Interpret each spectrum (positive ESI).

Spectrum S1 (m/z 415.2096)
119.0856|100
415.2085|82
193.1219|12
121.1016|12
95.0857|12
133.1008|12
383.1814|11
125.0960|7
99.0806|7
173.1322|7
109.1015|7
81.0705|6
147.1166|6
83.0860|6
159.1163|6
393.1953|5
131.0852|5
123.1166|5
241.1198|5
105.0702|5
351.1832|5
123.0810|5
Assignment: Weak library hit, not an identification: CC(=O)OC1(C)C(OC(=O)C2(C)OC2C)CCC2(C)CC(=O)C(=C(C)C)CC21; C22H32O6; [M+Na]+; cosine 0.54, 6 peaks. Formula: undetermined. Fragments with one fitting formula: 173.1322 C13H17+, 131.0852 C10H11+, 125.0960 C8H13O+, 123.1166 C9H15+, 123.0810 C8H11O+, 119.0856 C9H11+, 109.1015 C8H13+, 105.0702 C8H9+, 99.0806 C6H11O+, 95.0857 C7H11+, 83.0860 C6H11+, 81.0705 C6H9+. Retention 5.2 min.

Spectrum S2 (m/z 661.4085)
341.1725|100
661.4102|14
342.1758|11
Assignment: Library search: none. Formula: undetermined. Retention 5.7 min.

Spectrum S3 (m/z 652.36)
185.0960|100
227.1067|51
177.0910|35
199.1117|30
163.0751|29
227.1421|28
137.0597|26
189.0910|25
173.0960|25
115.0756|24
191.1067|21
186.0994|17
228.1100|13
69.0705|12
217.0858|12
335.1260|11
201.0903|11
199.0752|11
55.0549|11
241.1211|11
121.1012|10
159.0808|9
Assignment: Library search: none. Formula: undetermined. Fragments with one fitting formula: 115.0756 C6H11O2+, 69.0705 C5H9+, 55.0549 C4H7+. Retention 5.3 min.

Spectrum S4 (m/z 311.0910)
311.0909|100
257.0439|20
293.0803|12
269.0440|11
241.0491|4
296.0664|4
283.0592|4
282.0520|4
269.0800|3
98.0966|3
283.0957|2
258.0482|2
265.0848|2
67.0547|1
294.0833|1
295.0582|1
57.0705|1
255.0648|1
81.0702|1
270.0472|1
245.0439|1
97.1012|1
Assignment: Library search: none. Formula: undetermined. Fragments with one fitting formula: 98.0966 C6H12N+, 67.0547 C5H7+, 57.0705 C4H9+. Retention 5.7 min.

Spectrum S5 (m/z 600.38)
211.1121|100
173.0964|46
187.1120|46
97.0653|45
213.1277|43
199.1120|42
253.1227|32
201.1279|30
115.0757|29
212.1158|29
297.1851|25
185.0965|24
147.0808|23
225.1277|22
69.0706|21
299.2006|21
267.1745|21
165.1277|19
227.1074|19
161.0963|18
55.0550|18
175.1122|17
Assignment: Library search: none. Formula: undetermined. Fragments with one fitting formula: 165.1277 C11H17O+, 115.0757 C6H11O2+, 97.0653 C6H9O+, 69.0706 C5H9+. Retention 5.6 min.

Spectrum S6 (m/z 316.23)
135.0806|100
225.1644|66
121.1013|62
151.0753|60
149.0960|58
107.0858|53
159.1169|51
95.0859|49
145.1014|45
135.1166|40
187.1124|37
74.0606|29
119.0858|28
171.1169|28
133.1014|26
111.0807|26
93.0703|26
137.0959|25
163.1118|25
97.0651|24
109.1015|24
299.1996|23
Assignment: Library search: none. Formula: undetermined. Fragments with one fitting formula: 111.0807 C7H11O+, 109.1015 C8H13+, 107.0858 C8H11+, 97.0651 C6H9O+, 95.0859 C7H11+, 93.0703 C7H9+, 74.0606 C3H8NO+. Retention 5.2 min.

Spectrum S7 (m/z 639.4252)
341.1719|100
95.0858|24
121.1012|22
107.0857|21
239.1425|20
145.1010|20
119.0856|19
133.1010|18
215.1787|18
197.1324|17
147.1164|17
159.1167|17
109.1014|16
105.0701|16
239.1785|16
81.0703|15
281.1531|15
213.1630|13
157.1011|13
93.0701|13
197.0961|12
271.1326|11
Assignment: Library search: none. Formula: undetermined. Fragments with one fitting formula: 157.1011 C12H13+, 119.0856 C9H11+, 109.1014 C8H13+, 107.0857 C8H11+, 105.0701 C8H9+, 95.0858 C7H11+, 93.0701 C7H9+, 81.0703 C6H9+. Retention 5.7 min.

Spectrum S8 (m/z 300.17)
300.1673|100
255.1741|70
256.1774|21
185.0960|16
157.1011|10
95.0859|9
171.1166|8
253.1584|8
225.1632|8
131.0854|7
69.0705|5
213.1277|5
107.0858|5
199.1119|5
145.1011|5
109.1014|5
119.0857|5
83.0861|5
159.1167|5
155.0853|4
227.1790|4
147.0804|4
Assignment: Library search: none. Formula: undetermined. Fragments with one fitting formula: 171.1166 C13H15+, 157.1011 C12H13+, 155.0853 C12H11+, 131.0854 C10H11+, 119.0857 C9H11+, 109.1014 C8H13+, 107.0858 C8H11+, 95.0859 C7H11+, 83.0861 C6H11+, 69.0705 C5H9+. Retention 5.3 min.

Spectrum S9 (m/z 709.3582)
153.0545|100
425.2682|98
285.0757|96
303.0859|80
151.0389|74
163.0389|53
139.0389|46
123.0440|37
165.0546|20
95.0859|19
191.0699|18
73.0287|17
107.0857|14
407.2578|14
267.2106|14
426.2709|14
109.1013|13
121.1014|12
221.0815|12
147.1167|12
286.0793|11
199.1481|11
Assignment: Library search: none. Formula: undetermined. Fragments with one fitting formula: 139.0389 C7H7O3+, 123.0440 C7H7O2+, 109.1013 C8H13+, 107.0857 C8H11+, 95.0859 C7H11+, 73.0287 C3H5O2+. Retention 5.4 min.

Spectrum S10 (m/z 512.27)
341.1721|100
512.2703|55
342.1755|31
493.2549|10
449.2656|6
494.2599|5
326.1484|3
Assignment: Best ion formula, uncertain: C28H40NaO7+. What was isolated is the M+1 isotope of that ion. Confidence 0.83. Retention 5.1 min.

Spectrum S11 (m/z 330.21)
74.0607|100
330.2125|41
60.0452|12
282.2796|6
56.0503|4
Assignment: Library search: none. Formula: undetermined. Fragments with one fitting formula: 74.0607 C3H8NO+. Retention 5.6 min.

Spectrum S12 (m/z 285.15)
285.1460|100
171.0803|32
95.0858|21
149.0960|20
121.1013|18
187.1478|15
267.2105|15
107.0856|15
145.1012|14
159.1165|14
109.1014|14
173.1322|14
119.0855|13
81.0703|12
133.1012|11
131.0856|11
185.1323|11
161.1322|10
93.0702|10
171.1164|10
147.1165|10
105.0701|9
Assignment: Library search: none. Formula: undetermined. Fragments with one fitting formula: 173.1322 C13H17+, 171.1164 C13H15+, 161.1322 C12H17+, 149.0960 C10H13O+, 131.0856 C10H11+, 119.0855 C9H11+, 109.1014 C8H13+, 107.0856 C8H11+, 105.0701 C8H9+, 95.0858 C7H11+, 93.0702 C7H9+, 81.0703 C6H9+. Retention 5.4 min.

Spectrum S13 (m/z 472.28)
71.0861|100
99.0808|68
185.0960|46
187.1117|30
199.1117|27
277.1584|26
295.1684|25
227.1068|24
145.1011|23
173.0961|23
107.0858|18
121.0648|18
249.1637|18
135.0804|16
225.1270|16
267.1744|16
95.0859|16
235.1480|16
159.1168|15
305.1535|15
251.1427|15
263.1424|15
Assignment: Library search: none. Formula: undetermined. Fragments with one fitting formula: 135.0804 C9H11O+, 121.0648 C8H9O+, 107.0858 C8H11+, 99.0808 C6H11O+, 95.0859 C7H11+, 71.0861 C5H11+. Retention 5.1 min.

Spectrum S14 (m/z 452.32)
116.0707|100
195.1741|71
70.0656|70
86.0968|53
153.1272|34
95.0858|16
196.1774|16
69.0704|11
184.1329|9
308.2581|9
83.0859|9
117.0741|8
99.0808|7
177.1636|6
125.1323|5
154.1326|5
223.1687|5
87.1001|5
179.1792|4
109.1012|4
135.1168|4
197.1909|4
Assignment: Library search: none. Formula: undetermined. Fragments with one fitting formula: 125.1323 C9H17+, 116.0707 C5H10NO2+, 99.0808 C6H11O+, 95.0858 C7H11+, 86.0968 C5H12N+, 83.0859 C6H11+, 70.0656 C4H8N+, 69.0704 C5H9+. Often a marker: 86.0968 (leucine or isoleucine immonium), 70.0656 (proline immonium); isomers are possible. Retention 5.4 min.

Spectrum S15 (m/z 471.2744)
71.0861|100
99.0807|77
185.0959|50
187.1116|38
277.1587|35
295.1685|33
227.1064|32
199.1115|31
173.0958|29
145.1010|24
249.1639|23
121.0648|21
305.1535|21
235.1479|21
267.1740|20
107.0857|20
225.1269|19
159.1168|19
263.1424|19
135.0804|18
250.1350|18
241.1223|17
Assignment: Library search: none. Formula: undetermined. Fragments with one fitting formula: 135.0804 C9H11O+, 121.0648 C8H9O+, 107.0857 C8H11+, 99.0807 C6H11O+, 71.0861 C5H11+. Retention 5.1 min.

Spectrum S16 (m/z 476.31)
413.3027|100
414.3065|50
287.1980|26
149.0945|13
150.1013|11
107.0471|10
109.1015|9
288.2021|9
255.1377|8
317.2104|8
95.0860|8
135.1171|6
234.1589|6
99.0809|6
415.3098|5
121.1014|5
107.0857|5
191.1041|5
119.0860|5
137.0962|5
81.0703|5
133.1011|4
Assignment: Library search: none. Formula: undetermined. Fragments with one fitting formula: 109.1015 C8H13+, 107.0857 C8H11+, 99.0809 C6H11O+, 95.0860 C7H11+. Retention 5.1 min.

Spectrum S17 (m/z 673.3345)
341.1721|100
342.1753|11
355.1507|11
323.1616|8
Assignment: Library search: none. Formula: undetermined. Retention 5.3 min.

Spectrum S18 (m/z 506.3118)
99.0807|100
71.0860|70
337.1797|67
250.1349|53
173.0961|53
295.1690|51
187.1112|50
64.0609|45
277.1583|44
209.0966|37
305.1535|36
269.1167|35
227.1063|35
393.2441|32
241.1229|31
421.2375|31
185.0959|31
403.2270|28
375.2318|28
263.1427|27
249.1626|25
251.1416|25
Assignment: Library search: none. Formula: undetermined. Fragments with one fitting formula: 99.0807 C6H11O+, 71.0860 C5H11+. Retention 5.1 min.

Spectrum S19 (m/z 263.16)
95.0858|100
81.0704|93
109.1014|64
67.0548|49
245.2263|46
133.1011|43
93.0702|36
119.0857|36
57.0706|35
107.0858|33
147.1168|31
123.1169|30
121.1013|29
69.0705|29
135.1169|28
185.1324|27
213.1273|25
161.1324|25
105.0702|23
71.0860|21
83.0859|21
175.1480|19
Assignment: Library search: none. Formula: undetermined. Fragments with one fitting formula: 123.1169 C9H15+, 109.1014 C8H13+, 107.0858 C8H11+, 95.0858 C7H11+, 93.0702 C7H9+, 83.0859 C6H11+, 81.0704 C6H9+, 71.0860 C5H11+, 69.0705 C5H9+, 67.0548 C5H7+, 57.0706 C4H9+. Retention 5.4 min.

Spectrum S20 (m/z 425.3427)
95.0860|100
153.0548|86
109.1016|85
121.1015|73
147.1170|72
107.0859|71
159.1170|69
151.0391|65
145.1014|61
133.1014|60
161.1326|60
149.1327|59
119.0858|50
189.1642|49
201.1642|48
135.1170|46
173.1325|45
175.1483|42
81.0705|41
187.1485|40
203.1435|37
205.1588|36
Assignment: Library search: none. Formula: undetermined. Fragments with one fitting formula: 173.1325 C13H17+, 161.1326 C12H17+, 153.0548 C8H9O3+, 149.1327 C11H17+, 119.0858 C9H11+, 109.1016 C8H13+, 107.0859 C8H11+, 95.0860 C7H11+, 81.0705 C6H9+. Retention 5.6 min.

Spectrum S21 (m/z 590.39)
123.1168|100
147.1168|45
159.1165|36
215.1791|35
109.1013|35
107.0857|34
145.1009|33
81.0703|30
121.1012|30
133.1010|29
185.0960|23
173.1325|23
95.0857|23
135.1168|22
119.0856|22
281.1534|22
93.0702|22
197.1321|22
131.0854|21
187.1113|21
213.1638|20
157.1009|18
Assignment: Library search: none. Formula: undetermined. Fragments with one fitting formula: 173.1325 C13H17+, 157.1009 C12H13+, 131.0854 C10H11+, 123.1168 C9H15+, 119.0856 C9H11+, 109.1013 C8H13+, 107.0857 C8H11+, 95.0857 C7H11+, 93.0702 C7H9+, 81.0703 C6H9+. Retention 5.5 min.

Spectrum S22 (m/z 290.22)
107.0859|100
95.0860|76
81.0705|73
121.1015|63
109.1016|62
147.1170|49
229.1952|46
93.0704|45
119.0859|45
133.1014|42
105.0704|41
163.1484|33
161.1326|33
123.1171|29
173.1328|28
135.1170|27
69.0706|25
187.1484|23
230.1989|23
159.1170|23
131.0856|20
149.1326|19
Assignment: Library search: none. Formula: undetermined. Fragments with one fitting formula: 163.1484 C12H19+, 149.1326 C11H17+, 123.1171 C9H15+, 109.1016 C8H13+, 107.0859 C8H11+, 95.0860 C7H11+, 93.0704 C7H9+, 81.0705 C6H9+, 69.0706 C5H9+. Retention 5.6 min.

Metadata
Species: Euphorbiaceae
Acquired on: Q-Exactive Plus
Preparation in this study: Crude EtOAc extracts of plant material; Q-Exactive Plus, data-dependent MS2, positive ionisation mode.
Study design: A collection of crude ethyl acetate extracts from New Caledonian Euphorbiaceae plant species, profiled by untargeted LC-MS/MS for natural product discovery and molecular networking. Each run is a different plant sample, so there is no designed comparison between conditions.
Extract: ethyl acetate
Material: plant crude extract
Method: Q-Exactive Plus, ddMS2, positive mode
Setting: New Caledonia
Title: New Caledonian Euphorbiaceae part1
